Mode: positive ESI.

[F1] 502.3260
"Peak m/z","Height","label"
"86.0965","18","C5H12N+"
"104.1069","100","C5H14NO+"
"146.9821","5","C2H5NaO4P+"
"443.2528","58","C21H41NaO6P+ loss of C3H9N"
"444.2574","7",""
C24H50NNaO6P+; most likely C24H50NO6P as [M+Na]+. No structure assigned. Class: Glycerophospholipids. Confidence 1.00. tR 6.5 min.

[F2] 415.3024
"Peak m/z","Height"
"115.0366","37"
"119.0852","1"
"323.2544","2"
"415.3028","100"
Ranked ion formulas (unconfirmed): C21H44NaO6+ 0.29. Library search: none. tR 6.4 min.

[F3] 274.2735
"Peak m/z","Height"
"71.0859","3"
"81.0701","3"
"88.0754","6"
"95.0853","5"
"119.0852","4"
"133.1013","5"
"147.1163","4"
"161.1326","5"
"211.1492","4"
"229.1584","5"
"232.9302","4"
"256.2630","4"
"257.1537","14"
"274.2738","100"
Tentative composition C16H36NO2+. tR 6.3 min.

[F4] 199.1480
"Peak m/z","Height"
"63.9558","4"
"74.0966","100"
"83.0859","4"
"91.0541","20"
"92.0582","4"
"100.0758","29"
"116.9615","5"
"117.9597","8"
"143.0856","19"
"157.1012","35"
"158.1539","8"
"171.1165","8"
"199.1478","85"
Tentative composition C15H19+. tR 6.4 min.

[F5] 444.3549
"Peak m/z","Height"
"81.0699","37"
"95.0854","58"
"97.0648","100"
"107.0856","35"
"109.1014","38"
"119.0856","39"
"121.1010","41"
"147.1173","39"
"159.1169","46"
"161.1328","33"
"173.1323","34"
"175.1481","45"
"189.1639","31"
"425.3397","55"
The ion is C29H47O3+. What was isolated is the M+1 isotope of that ion. Confidence 0.97. tR 6.5 min.

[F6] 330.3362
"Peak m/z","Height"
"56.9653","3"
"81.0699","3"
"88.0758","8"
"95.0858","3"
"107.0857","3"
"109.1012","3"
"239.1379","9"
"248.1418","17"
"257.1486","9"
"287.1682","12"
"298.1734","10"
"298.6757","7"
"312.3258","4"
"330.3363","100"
Tentative composition C20H44NO2+. tR 6.4 min.

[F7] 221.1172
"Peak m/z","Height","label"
"81.0700","44","C6H9+"
"95.0855","97","C7H11+"
"107.0854","45","C8H11+"
"109.1013","52","C8H13+"
"119.0854","46","C9H11+"
"133.1011","69","C10H13+ loss of C3H4O3"
"147.1168","45","C11H15+ loss of C2H2O3"
"156.9697","74",""
"161.0960","40","C11H13O+ loss of C2H4O2"
"161.1320","67",""
"165.0546","100","C9H9O3+ loss of C4H8"
"179.1063","77","C11H15O2+ loss of C2H2O"
"203.1788","53",""
"221.1168","83","precursor"
C13H17O3+; most likely C13H16O3 as [M+H]+. No structure assigned. Confidence 0.71. tR 6.4 min.

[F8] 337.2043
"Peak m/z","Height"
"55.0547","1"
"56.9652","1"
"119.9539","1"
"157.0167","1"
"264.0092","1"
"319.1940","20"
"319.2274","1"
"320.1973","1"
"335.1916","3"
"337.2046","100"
Neutral losses: H2O to 319.1940. Ranked ion formulas (unconfirmed): C16H33O5S+ 0.20. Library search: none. tR 6.5 min.

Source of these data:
Sample origin: Mus musculus
Mass spectrometer: Q Exactive
Run details: treatment: MV; material: stool; time: surgery; sleep: ad libitum; strain: C57BL/6N; latitude and longitude as deposited: 42.06 N, 87.67 W; extract: methanol-water (1:1); method: C18 reverse phase, positive mode, Q Exactive
Dataset: ONR Primary - Stool
